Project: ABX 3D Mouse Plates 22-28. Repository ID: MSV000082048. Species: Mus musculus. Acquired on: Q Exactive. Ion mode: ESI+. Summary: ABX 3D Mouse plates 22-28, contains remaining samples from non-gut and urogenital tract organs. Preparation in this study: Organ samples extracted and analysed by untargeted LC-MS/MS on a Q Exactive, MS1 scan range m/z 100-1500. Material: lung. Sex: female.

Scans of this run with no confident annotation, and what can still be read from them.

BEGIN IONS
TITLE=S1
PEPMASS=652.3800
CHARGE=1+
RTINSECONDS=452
184.0729 100 C5H15NO4P+
81.0700 38 C6H9+
467.3747 30
185.0770 23
86.0966 6 C5H12N+
95.0852 5 C7H11+
71.0856 5 C5H11+
341.3028 5
125.0002 5 C2H6O4P+
421.2698 4 C21H42O6P+
109.1011 4 C8H13+
57.0703 4
144.1469 3
127.0752 3
69.9130 3
END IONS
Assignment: Tentatively the lipid PS 25:1;O (C31H58NO11P, [M+H]+).

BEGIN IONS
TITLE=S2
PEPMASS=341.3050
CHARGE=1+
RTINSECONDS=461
341.3049 100 precursor
57.0703 48 C4H9+
71.0857 34 C5H11+
95.0853 21 C7H11+
85.1012 19 C6H13+
81.0699 16 C6H9+
57.0339 16 C3H5O+
67.0545 15 C5H7+
109.1011 13 C8H13+
97.1011 13 C7H13+
69.0702 13 C5H9+
83.0855 12 C6H11+
55.0547 4 C4H7+
103.0754 3 C5H11O2+
123.1164 3 C9H15+
96.0891 3
171.8325 2
84.0890 2
END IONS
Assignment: Likely the lipid MG 18:0 (C21H42O4, [M+H-H2O]+).

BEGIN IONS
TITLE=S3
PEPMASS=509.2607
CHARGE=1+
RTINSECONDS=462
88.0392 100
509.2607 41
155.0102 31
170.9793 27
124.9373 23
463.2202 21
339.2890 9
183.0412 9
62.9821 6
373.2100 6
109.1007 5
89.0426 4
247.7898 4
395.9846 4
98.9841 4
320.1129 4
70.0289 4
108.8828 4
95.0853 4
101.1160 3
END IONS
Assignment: Losses from the precursor: C2H6O to 463.2202. Low-mass fragments fit 88.0392 C3H6NO2+. Tentative formulas, best first: C27H38N2NaO6+, score 0.15. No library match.

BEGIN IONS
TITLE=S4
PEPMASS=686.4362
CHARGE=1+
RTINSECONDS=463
146.9814 100 C2H5NaO4P+
86.0965 83 C5H12N+
184.0728 80
503.3689 64 C29H52NaO5+ (loss of C5H14NO4P)
95.0854 37 C7H11+
627.3600 29
151.1637 10
57.0703 9 C4H9+
646.4598 9
489.2611 7 C24H42O8P+ (loss of C10H24NNaO)
78.0374 7
369.0759 7
95.0301 6
90.9931 6
151.1771 6
79.8757 6
END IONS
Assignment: Likely the lipid PC 26:1;O (C34H66NO9P, [M+Na]+).

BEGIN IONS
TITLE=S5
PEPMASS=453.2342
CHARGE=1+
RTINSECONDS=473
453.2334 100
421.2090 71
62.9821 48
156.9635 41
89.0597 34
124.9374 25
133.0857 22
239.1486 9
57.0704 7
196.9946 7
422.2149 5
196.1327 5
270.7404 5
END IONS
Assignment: Losses from the precursor: CH4O to 421.2090. Low-mass fragments fit 133.0857 C6H13O3+, 89.0597 C4H9O2+, 57.0704 C4H9+. Possible markers: 133.0857 (polyethylene glycol unit), 89.0597 (polyethylene glycol unit). Formula: undetermined. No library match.

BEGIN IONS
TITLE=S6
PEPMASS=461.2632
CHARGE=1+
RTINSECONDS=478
461.2639 100 precursor
148.9972 46 C2H7NaO4P+
313.2728 23 C19H37O3+ (loss of C2H6NaO4P)
57.0703 10 C4H9+
238.7656 7
435.2732 6
61.9445 6
54.9112 5
END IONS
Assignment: Tentatively CCCCCCCCCCCCCCCC(=O)OCC(O)COP(=O)(O)OCC or a related isomer (C21H43O7P, [M+Na]+). Class: Glycerophospholipids.
Candidates for C21H43O7P [M+Na]+, with the chance of each: 0.51 CCCCCCCCCCCCCCCC(=O)OCC(O)COP(=O)(O)OCC; 0.24 CCCCCCCCCCCCCCCC(=O)OCC(O)COP(=O)(OC)OC; 0.25 not listed

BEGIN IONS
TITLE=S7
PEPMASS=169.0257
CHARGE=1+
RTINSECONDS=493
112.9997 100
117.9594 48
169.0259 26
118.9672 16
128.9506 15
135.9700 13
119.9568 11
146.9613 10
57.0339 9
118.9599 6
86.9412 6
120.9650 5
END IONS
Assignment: Composition C4H10O5P+; not identified further. A better scan would help confirm this.

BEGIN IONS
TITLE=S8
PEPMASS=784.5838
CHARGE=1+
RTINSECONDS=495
146.9814 100 C2H5NaO4P+
184.0731 78
86.0964 50 C5H12N+
57.0703 11 C4H9+
71.0858 10 C5H11+
95.0857 7 C7H11+
344.6668 5
85.1012 5 C6H13+
109.1006 5 C8H13+
210.0336 5
166.9600 5
209.1467 4
65.9059 4
END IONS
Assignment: Composition C42H84NNaO8P+; not identified further.

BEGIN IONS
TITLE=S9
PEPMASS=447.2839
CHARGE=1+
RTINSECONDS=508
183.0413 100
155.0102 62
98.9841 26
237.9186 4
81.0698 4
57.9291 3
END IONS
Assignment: Tentative formulas, best first: C21H45NaO6P+, score 0.68. The first would be C21H45O6P as [M+Na]+. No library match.

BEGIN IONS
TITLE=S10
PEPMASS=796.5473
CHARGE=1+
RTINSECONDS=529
184.0731 100 C5H15NO4P+
86.0964 30 C5H12N+
146.9819 22
638.4549 5 C36H65NO6P+ (loss of C8H14O3)
296.9148 5
510.1925 4
582.0093 4
96.9297 4
404.8476 4
END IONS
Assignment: C44H79NO9P+; most likely C44H78NO9P as [M+H]+. No structure assigned. Class: Glycerophospholipids.

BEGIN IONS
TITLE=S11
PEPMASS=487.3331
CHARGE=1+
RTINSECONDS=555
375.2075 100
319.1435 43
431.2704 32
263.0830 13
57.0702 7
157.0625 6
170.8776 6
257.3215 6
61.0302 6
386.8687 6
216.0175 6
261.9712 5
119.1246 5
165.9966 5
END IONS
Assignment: Losses from the precursor: C4H8 to 431.2704. Low-mass fragments fit 57.0702 C4H9+. Formula: undetermined. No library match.

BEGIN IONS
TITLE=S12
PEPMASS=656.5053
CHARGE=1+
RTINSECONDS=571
109.1012 100 C8H13+
383.2430 52 C21H35O6+
467.3733 52 C28H51O5+ (loss of C9H19NO3)
67.0544 49 C5H7+
155.1060 22 C9H15O2+
173.1165 15 C9H17O3+
81.0697 10 C6H9+
83.0853 9 C6H11+
95.0849 8 C7H11+
383.2849 7
242.9149 7
493.0069 7
298.3049 6
124.0700 6
103.9639 5
58.0828 5
END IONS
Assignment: Ion formula probably C37H70NO8+.

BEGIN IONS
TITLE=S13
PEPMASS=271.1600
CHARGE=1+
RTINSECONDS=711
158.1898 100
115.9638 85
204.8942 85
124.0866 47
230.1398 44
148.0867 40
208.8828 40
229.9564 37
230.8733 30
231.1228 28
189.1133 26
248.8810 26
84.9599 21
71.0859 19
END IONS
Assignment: Low-mass fragments fit 124.0866 C6H10N3+, 71.0859 C5H11+. Formula: undetermined. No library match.

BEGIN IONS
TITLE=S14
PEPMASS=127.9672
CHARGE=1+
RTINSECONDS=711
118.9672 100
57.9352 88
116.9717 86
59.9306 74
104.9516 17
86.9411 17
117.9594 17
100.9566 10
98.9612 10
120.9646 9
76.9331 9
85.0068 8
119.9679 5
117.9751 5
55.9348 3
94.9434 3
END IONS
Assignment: Likely inorganic or metal-containing ion.

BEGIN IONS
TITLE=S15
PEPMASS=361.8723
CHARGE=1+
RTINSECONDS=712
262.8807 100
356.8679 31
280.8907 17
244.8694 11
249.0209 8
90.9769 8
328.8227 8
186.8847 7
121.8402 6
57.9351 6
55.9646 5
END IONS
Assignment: Likely inorganic or metal-containing ion.

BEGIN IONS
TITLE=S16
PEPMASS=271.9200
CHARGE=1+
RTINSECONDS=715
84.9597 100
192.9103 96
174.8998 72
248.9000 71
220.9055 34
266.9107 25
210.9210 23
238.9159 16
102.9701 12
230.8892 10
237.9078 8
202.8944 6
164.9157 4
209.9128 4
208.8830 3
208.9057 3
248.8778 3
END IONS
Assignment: Likely inorganic or metal-containing ion.

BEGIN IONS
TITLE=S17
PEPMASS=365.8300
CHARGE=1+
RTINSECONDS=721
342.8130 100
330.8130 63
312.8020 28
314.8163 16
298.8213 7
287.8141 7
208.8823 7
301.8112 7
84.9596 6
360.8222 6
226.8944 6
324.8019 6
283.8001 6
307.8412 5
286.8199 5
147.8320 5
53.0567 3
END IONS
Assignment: Likely inorganic or metal-containing ion.

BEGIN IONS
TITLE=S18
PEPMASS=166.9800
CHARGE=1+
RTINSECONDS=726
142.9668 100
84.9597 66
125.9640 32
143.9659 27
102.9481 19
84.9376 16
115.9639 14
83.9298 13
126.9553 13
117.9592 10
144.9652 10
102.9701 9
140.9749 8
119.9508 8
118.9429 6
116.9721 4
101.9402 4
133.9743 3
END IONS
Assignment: Likely inorganic or metal-containing ion.
